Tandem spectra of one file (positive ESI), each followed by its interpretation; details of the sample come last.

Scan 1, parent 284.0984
x=253.2057 y=7
x=239.1483 y=16
x=154.1982 y=7
x=152.8471 y=6
x=152.0562 y=100 = C5H6N5O+ loss of C5H8O4
x=127.8751 y=6
x=101.0379 y=6
x=93.9959 y=6
x=89.0592 y=14 = C4H9O2+ loss of C6H5N5O3
x=73.0279 y=8 = C3H5O2+
[M+H]+ of C10H13N5O5; a weak lead is Guanosine, Nc1nc2c(ncn2C2OC(CO)C(O)C2O)c(=O)[nH]1 or something close to it. Confidence 0.55. The spectrum may be mixed. Retention 8.6 min. Energy setting: 35.
Candidates for C10H13N5O5 [M+H]+, with the chance of each: Guanosine, Nc1nc2c(ncn2C2OC(CO)C(O)C2O)c(=O)[nH]1 (8%); O=c1[nH]c(NC2OCC(O)C(O)C2O)nc2nc[nH]c12 (6%); Nc1nc2nc[nH]c2c(=O)n1C1OCC(O)C(O)C1O (5%); other (81%)

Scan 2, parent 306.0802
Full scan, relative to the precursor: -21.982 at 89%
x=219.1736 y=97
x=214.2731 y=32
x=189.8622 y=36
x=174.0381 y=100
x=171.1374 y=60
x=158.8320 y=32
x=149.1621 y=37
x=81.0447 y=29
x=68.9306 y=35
Ion formula C10H13N5NaO5+; adduct and structure open. Another ion of the same compound would help confirm this. Some main peaks are unassigned, so the spectrum may be mixed. Retention 8.6 min. Energy setting: 35.

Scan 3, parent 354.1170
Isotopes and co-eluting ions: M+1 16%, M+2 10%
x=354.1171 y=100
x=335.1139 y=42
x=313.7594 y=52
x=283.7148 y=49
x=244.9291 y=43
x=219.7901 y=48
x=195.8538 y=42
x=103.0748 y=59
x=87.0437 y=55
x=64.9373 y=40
Ion formula probably C12H21KN5O5+. Another ion of the same compound would help confirm this. Some main peaks are unassigned, so the spectrum may be mixed. Retention 8.7 min. Energy setting: 35.

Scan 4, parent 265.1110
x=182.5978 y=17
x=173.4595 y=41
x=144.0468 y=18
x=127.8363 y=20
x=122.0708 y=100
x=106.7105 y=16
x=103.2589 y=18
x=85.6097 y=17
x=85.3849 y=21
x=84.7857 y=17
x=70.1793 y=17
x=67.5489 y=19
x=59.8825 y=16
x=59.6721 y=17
Ion formula C12H17N4OS+; adduct and structure open. Some main peaks are unassigned, so the spectrum may be mixed. Retention 8.7 min. Energy setting: 35.

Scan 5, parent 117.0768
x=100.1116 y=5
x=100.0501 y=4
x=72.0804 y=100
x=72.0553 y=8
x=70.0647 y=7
Unassigned. The spectrum may be mixed. Retention 9.0 min. Energy setting: 35.

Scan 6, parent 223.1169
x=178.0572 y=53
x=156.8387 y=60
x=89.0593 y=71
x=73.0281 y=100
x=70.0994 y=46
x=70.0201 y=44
Ion formula probably C9H19O6+. Some main peaks are unassigned, so the spectrum may be mixed. Retention 9.1 min. Energy setting: 35.

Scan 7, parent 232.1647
x=201.1228 y=100 = C9H17N2O3+ loss of CH5N
x=114.0546 y=32 = C5H8NO2+ loss of C5H14N2O
x=112.0155 y=14 = C5H4O3+•
x=98.0595 y=44 = C5H8NO+ loss of C5H14N2O2
x=70.0648 y=28 = C4H8N+ loss of C6H14N2O3
x=60.0805 y=23 = C3H10N+ loss of C7H12N2O3
Ion formula probably C10H22N3O3+. Confidence 0.57. Retention 9.3 min. Energy setting: 35.

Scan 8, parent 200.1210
x=195.8185 y=12
x=141.0528 y=14
x=141.0473 y=57 = C6H9N2S+ loss of C3H9N
x=126.0241 y=15 = C5H6N2S+•
x=82.0117 y=12
x=71.0851 y=41 = C5H11+ loss of C4H7N3S
x=57.0695 y=100 = C4H9+ loss of C5H9N3S
Ion formula probably C9H18N3S+. Confidence 0.64. The spectrum may be mixed. Retention 9.4 min. Energy setting: 35.
Candidates for C9H17N3S [M+H]+, with the chance of each: 5-heptylsulfanyl-1H-1,2,4-triazole, CCCCCCCSc1ncn[nH]1 (46%); other (54%)

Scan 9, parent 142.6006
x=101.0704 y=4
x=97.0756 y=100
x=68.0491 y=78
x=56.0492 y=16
Unassigned. The spectrum may be mixed. Retention 9.5 min. Energy setting: 35.

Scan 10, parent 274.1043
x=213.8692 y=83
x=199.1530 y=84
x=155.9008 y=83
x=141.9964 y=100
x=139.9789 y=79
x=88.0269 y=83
Ion formula C10H21KNO5+; adduct and structure open. Another ion of the same compound would help confirm this. Some main peaks are unassigned, so the spectrum may be mixed. Retention 9.6 min. Energy setting: 35.

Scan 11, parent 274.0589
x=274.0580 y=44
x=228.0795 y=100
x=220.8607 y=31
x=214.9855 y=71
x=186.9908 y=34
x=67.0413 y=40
Ion formula probably C11H10FN3NaO3+. Another ion of the same compound would help confirm this. Confidence 0.73. The spectrum may be mixed. Retention 9.8 min. Energy setting: 35.

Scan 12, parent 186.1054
x=186.1048 y=43 = precursor
x=159.8947 y=26
x=149.0325 y=30
x=141.9606 y=28
x=127.0319 y=100 = C5H7N2S+ loss of C3H9N
x=57.0696 y=78 = C4H9+ loss of C4H7N3S
Ion formula probably C8H16N3S+. May be an in-source fragment. Confidence 0.89. Retention 9.8 min. Energy setting: 35.

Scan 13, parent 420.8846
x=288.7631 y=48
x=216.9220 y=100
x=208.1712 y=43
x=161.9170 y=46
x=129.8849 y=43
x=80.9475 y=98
Likely inorganic or metal-containing ion. Confidence 0.65. The spectrum may be mixed. Retention 9.9 min. Energy setting: 35.

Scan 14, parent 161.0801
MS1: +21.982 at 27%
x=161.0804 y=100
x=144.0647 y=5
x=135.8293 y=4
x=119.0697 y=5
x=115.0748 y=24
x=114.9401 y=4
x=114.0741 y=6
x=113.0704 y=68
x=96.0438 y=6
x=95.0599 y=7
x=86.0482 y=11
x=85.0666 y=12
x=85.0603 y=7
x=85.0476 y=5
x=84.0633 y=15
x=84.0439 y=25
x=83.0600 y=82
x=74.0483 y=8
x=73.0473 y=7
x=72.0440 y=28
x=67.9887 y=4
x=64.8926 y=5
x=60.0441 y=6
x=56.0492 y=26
Precursor loses CH2O2 to 115.0748, C2H5NO2 to 86.0482. Retention 10.2 min. Energy setting: 35.

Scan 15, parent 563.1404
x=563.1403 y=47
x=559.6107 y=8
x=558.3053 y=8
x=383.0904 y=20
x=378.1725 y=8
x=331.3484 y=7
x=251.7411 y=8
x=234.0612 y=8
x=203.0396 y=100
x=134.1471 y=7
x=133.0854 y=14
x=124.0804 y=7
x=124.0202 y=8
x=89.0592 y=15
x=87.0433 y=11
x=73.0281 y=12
Unknown. The spectrum may be mixed. Retention 10.2 min. Energy setting: 35.

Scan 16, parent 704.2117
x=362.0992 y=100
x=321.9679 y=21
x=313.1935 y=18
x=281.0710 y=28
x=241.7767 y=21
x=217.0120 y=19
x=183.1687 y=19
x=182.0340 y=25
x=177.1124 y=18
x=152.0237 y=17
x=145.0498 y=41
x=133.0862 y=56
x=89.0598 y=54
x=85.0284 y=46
No confident match or formula. The spectrum may be mixed. Retention 11.2 min. Energy setting: 35.

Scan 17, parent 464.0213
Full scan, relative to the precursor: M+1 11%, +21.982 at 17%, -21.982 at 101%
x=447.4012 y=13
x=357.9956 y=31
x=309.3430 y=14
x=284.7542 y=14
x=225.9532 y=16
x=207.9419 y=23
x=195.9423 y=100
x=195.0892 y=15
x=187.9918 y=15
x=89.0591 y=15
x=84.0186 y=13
Likely inorganic or metal-containing ion. This scan alone may not settle the call. Confidence 0.78. Retention 11.3 min. Energy setting: 35.

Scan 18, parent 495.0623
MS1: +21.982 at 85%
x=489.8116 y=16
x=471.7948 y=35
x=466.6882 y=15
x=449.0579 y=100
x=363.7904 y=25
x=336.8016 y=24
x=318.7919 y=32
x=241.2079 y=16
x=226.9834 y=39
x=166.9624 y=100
Likely inorganic or metal-containing ion. Confidence 0.65. Retention 11.3 min. Energy setting: 35.

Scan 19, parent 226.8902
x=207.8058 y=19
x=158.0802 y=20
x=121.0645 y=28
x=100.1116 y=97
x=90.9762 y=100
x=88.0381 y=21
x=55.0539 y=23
Not annotated. The spectrum may be mixed. Retention 12.0 min. Energy setting: 35.

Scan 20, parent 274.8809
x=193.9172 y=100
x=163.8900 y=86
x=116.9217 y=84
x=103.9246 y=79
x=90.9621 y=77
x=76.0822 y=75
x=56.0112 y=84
Likely inorganic or metal-containing ion. Confidence 0.65. The spectrum may be mixed. Retention 12.6 min. Energy setting: 35.

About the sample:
Source: Homo sapiens
MS platform: Obitrap ID-X Tribrid
Method: HILIC, positive ESI, metabolomics
Material: tibial bone
Decomposition stage: Skeletonised
Time: 219 days post-mortem
Clinical group: deceased body donor
Title: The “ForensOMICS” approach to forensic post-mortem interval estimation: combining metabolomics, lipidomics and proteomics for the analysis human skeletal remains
